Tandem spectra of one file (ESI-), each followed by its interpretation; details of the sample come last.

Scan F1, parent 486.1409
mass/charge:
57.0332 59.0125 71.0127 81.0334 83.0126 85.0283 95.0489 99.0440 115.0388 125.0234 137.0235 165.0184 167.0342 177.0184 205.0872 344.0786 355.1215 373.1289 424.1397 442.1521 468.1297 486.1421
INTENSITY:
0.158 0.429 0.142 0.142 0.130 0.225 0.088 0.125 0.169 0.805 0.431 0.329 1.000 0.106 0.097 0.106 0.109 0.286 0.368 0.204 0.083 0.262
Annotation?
Mass differences fit CO2 to 442.1521. Energy setting: 27.5.

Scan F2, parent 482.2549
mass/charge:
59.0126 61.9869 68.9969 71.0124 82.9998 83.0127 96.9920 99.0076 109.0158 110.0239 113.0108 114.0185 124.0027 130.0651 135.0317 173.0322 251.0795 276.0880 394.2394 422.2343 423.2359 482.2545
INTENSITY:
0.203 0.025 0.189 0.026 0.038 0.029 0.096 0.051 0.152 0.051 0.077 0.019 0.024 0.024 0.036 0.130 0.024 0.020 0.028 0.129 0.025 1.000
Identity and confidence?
Fragment formulas: 422.2343 C26H32NO4-, 394.2394 C25H32NO3-, 276.0880 C14H14NO5-, 110.0239 C5H4NO2-. Tentative composition C28H36NO6-. Energy setting: 27.5.

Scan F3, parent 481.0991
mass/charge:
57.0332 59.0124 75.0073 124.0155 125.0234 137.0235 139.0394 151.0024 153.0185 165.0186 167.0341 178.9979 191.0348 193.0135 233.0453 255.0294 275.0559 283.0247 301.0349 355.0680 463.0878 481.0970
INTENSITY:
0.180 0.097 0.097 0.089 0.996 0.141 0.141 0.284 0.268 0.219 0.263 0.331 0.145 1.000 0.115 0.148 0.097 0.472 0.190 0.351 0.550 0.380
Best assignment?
Tentatively O=C1c2c(O)cc(O)cc2OC(c2cc(O)c(OC3OC(CO)C(O)C(O)C3O)c(O)c2)C1O or a related isomer (C21H22O13, [M-H]-). Energy setting: 27.5.

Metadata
Species named by the depositors: Sesbania cannabina
Mass spectrometer: Q Exactive
Dataset: Reference metabolome of Sesbania cannabina, several tissues, redundant spectra removed
